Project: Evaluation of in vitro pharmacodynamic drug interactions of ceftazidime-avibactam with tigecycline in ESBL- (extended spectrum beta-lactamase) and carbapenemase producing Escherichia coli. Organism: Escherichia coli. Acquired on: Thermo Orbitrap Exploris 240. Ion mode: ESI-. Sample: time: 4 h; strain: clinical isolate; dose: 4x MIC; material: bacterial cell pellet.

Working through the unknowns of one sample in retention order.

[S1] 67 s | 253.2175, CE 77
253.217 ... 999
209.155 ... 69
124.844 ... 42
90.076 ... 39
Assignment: The ion is C16H29O2-. Possibly formed in the source.

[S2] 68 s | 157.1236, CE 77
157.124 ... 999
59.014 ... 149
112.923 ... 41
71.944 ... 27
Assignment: Likely formula C9H18O2 ([M-H]-, ion C9H17O2-).
Peaks:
- m/z 59.014 C2H3O2-
- m/z 157.124 C9H17O2- precursor

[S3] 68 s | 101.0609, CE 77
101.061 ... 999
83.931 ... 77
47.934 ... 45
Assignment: The ion is C5H9O2-. This scan alone may not settle the call.

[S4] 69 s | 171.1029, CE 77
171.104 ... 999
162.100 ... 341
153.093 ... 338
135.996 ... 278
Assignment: The ion is C9H15O3-. The spectrum may be mixed.

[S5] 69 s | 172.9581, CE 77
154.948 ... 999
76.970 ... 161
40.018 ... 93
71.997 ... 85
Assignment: Reads as inorganic or metal-containing ion.

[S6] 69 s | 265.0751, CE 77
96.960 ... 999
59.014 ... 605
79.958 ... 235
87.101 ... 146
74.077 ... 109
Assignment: Tentative composition C10H17O6S-.
Peaks:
- m/z 59.014 C2H3O2-
- m/z 96.960 HO4S-

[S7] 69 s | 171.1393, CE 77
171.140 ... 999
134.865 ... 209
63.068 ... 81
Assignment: The ion is C10H19O2-. This scan alone may not settle the call.

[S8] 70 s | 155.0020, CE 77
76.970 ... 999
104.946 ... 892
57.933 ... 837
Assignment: Tentative composition C3H7O5S-.

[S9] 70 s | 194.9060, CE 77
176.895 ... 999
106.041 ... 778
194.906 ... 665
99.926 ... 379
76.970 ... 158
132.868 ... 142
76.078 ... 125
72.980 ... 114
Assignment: Reads as inorganic or metal-containing ion.

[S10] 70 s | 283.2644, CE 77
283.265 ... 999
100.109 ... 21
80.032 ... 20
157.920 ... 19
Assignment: The ion is C18H35O2-.

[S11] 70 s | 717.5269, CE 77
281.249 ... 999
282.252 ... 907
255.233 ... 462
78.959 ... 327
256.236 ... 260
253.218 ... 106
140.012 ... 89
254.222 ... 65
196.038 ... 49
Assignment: Probably PE 34:1, C39H76NO8P, as [M-H]-. The selected precursor is its M+1 isotope peak.

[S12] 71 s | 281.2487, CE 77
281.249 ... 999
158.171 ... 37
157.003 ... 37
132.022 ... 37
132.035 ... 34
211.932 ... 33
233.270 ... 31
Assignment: Tentative composition C18H33O2-. Possibly formed in the source.

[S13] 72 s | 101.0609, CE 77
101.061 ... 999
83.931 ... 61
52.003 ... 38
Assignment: The ion is C5H9O2-. This scan alone may not settle the call.

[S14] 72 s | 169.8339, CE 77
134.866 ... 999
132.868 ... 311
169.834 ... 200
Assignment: Reads as inorganic or metal-containing ion.

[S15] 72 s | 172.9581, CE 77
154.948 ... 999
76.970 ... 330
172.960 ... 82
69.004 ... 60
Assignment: Tentative composition C2H5O5S2-. This scan alone may not settle the call.
Peaks:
- m/z 76.970 CHO2S-
- m/z 154.948 C2H3O4S2-
- m/z 172.960 C2H5O5S2- precursor
